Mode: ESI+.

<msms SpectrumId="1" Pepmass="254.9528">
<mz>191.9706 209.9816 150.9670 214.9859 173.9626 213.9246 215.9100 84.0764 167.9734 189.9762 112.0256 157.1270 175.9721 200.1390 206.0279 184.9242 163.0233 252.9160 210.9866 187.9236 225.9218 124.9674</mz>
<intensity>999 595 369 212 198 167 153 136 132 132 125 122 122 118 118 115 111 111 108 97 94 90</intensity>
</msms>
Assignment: Reads as inorganic or metal-containing ion. Confidence 0.65. tR 15.0 min.

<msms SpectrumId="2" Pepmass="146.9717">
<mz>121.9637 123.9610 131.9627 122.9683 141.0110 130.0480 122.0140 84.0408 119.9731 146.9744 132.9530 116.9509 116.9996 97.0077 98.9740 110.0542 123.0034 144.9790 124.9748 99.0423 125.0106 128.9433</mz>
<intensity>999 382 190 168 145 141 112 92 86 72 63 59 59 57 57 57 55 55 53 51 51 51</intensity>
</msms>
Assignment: Tentative composition C5HClN2Na+. Some main peaks are unassigned, so the spectrum may be mixed. tR 15.0 min.

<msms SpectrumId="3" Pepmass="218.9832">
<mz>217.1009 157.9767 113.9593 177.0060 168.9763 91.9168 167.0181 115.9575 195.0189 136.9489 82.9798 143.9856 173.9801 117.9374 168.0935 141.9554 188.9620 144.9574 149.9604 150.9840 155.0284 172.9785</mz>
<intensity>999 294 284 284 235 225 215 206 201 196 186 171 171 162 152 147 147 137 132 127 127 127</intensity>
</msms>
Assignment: Reads as inorganic or metal-containing ion. Confidence 0.65. tR 15.0 min.

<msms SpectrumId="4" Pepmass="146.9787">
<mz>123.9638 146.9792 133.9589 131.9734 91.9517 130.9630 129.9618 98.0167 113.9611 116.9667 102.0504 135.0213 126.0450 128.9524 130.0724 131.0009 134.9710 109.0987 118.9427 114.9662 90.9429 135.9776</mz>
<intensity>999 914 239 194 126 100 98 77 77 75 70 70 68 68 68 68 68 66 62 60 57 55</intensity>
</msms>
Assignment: Reads as inorganic or metal-containing ion. Confidence 0.65. tR 14.9 min.

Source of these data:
Organism: Mus musculus
Acquired on: maXis
Preparation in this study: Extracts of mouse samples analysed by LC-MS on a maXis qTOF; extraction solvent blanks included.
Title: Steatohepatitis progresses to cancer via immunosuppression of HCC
Keywords: HCC, NAFLD, NASH
